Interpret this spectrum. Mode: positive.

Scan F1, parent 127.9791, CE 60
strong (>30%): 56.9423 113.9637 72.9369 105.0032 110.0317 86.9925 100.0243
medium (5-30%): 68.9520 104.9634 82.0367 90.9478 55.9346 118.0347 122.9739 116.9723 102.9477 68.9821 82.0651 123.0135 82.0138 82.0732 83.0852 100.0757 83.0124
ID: Probably not a sample metabolite as such: iron adduct ion, FeC3H6NO+. Confidence 0.97. RT 886 s.

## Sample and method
Mass spectrometer: Thermo Q Exactive Orbitrap
Method: positive mode
Material: cytokinins mix
Run type: standard
Sample: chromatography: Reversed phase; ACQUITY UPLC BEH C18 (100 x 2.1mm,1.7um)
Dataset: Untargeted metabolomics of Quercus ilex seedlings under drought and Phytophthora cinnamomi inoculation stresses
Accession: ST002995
